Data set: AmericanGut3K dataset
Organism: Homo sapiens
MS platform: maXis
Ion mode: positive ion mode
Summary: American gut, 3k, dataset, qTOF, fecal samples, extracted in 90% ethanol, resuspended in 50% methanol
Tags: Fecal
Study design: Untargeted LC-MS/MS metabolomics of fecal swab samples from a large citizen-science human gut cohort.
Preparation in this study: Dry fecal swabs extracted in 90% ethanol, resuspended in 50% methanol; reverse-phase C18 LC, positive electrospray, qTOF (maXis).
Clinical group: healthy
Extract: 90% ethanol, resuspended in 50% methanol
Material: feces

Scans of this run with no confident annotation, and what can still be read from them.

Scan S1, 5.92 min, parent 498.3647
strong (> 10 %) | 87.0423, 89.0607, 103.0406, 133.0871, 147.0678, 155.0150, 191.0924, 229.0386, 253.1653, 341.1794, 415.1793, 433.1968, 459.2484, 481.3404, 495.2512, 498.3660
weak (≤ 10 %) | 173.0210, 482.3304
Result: Ion formula C24H52NO9+; adduct and structure open. A better scan would help confirm this.

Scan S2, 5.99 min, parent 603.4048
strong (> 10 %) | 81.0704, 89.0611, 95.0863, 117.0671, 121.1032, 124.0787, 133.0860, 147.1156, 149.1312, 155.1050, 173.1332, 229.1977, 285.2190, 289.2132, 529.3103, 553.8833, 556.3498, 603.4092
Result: By mass alone: 173.1332 C13H17+, 95.0863 C7H11+, 81.0704 C6H9+.

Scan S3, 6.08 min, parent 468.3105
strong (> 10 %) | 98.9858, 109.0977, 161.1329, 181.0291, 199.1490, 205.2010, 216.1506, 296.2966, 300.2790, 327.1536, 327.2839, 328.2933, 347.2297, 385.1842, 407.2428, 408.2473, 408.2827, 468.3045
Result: Ion formula C22H47NO7P+; adduct and structure open. A better scan would help confirm this.

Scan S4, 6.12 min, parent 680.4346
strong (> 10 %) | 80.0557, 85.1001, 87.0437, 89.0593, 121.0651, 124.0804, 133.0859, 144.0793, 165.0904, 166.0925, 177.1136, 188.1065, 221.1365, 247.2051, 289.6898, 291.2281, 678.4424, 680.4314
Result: By mass alone: 121.0651 C8H9O+, 89.0593 C4H9O2+, 87.0437 C4H7O2+, 85.1001 C6H13+.

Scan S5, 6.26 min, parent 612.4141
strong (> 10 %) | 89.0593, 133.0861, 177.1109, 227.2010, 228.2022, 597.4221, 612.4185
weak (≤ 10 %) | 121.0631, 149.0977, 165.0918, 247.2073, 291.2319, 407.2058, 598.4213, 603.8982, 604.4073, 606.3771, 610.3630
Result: By mass alone: 89.0593 C4H9O2+.

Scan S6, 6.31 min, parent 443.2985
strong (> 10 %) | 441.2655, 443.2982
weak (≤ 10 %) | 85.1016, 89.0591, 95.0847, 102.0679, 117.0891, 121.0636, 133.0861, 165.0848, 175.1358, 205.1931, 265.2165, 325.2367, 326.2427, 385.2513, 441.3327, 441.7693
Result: Ion formula C22H44NaO7+; adduct and structure open. This ion alone may not settle the call.

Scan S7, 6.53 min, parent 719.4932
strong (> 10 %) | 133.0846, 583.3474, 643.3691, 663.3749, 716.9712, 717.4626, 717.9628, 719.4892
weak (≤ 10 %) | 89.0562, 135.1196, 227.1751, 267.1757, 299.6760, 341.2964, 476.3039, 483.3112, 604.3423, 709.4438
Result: Tentative composition C36H72NaO12+. This ion alone may not settle the call.

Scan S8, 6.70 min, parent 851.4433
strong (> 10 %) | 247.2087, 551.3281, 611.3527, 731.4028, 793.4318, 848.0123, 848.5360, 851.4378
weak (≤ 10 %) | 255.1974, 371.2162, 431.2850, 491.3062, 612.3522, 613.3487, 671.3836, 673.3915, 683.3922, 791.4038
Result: Tentative composition C42H68NaO16+. A better scan would help confirm this.

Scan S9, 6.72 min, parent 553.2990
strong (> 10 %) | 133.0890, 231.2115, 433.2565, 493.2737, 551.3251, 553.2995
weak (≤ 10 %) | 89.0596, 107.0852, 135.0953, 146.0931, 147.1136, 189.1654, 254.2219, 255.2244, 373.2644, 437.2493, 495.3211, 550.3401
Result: By mass alone: 107.0852 C8H11+, 89.0596 C4H9O2+.

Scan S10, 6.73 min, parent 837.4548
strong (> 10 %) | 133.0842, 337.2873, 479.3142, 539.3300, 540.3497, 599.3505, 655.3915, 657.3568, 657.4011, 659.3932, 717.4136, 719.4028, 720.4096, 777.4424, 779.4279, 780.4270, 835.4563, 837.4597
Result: Unknown.

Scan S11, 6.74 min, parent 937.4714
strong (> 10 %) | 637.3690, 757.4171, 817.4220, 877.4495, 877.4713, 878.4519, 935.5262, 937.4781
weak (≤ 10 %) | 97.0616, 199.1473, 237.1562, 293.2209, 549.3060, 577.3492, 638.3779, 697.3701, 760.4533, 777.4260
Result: Tentative composition C46H74NaO18+. A better scan would help confirm this. Confidence 0.72.
Assigned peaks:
  m/z 97.0616 C4H10NaO+
  m/z 199.1473 C15H19+
  m/z 549.3060 C30H45O9+
  m/z 577.3492 C34H50NaO6+
  m/z 637.3690 C36H54NaO8+
  m/z 638.3779 C36H55NaO8+•
  m/z 877.4495 C44H70NaO16+ (C2H4O2 lost)
  m/z 937.4781 C46H74NaO18+ precursor

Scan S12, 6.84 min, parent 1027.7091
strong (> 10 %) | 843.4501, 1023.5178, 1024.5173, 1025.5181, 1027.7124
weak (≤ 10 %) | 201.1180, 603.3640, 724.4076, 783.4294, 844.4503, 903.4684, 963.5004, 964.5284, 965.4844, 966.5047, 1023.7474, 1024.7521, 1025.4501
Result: Tentative composition C51H104NaO18+. This ion alone may not settle the call. Much of the strong signal is not assigned to this ion.

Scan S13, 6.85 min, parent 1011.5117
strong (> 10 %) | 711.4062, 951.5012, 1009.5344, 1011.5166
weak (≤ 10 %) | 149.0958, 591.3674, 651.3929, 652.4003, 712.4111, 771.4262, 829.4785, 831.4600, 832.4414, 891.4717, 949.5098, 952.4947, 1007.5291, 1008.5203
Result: Tentative composition C49H80NaO20+. A better scan would help confirm this. Confidence 0.76.
Assigned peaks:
  m/z 149.0958 C10H13O+
  m/z 711.4062 C39H60NaO10+
  m/z 771.4262 C41H64NaO12+
  m/z 949.5098 C48H78NaO17+ (CH2O3 lost)
  m/z 1011.5166 C49H80NaO20+ precursor

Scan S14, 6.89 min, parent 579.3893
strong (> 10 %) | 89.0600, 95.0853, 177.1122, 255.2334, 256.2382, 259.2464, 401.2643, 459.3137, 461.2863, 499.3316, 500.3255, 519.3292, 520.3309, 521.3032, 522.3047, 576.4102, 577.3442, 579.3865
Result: Tentative composition C33H55O8+.

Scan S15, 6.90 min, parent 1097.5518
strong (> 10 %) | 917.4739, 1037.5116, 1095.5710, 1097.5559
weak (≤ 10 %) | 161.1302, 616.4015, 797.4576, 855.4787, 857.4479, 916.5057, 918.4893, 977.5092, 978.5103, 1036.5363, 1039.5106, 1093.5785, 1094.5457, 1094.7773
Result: Tentative composition C53H86NaO22+. A better scan would help confirm this.

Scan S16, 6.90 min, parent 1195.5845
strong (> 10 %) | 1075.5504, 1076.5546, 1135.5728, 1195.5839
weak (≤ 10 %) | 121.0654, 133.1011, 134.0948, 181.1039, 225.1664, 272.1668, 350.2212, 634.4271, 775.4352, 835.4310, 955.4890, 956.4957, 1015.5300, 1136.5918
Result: By mass alone: 121.0654 C8H9O+.

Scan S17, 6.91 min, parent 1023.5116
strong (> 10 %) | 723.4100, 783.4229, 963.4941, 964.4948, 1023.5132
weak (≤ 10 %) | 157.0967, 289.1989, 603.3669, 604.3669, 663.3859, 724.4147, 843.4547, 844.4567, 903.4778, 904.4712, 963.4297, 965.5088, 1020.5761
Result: Tentative composition C50H80NaO20+. Confidence 0.83.
Assigned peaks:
  m/z 289.1989 C15H29O5+
  m/z 663.3859 C38H56NaO8+
  m/z 1023.5132 C50H80NaO20+ precursor
Possible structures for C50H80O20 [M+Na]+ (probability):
  0.14 COC1CC(OC2C(O)CC(OC3CCC4(C)C(=CCC5(O)C4CC(OC(C)=O)C4(C)C(O)(C(C)=O)CCC54O)C3)OC2C)OC(C)C1OC1CC(OC)C(OC2OC(C)C(O)C(OC)C2O)C(C)O1
  0.86 not listed

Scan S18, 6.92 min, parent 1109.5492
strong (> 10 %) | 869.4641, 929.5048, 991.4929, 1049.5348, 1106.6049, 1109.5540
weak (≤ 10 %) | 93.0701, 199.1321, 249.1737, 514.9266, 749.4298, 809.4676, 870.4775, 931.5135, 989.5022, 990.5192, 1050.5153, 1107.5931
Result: By mass alone: 93.0701 C7H9+.

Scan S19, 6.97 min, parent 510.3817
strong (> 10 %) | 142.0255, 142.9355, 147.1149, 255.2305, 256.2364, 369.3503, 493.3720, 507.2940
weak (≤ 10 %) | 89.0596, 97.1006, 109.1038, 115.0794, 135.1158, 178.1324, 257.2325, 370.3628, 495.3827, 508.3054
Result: By mass alone: 135.1158 C10H15+, 97.1006 C7H13+, 89.0596 C4H9O2+.

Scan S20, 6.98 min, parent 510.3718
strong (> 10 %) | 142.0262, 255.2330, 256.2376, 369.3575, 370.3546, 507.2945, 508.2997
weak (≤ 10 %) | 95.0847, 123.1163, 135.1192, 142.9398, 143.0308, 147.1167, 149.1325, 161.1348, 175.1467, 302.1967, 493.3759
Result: Tentative composition C29H53NO4P+. A better scan would help confirm this.

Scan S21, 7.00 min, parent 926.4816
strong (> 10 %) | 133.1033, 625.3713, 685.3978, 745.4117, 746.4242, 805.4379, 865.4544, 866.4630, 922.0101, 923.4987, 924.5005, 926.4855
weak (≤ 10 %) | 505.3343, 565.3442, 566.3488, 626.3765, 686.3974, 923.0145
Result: Tentative composition C45H74NaO18+. The selected precursor is its M+1 isotope peak. Confidence 0.73.

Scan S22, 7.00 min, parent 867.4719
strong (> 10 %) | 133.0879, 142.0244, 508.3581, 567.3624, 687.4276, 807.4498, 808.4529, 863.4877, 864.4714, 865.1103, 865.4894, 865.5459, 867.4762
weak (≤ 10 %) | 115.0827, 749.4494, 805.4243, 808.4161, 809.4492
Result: Neutral losses: C2H4O2 to 807.4498.

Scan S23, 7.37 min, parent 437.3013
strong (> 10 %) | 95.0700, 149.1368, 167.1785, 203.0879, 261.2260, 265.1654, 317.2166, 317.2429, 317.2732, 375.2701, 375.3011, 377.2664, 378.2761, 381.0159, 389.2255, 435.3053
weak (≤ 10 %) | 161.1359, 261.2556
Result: Tentative composition C22H46O6P+. A better scan would help confirm this.

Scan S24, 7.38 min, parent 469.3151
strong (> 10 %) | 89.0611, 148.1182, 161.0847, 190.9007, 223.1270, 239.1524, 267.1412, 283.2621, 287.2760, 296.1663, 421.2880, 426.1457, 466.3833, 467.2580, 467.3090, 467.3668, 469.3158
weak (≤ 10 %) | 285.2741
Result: Tentative composition C26H45O7+. A better scan would help confirm this.

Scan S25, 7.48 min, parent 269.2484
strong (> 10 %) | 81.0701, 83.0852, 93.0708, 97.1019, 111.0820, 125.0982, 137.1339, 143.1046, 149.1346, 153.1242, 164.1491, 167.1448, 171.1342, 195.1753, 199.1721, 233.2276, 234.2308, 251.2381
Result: Ion formula C17H33O2+; adduct and structure open. A better scan would help confirm this. Much of the strong signal is not assigned to this ion.
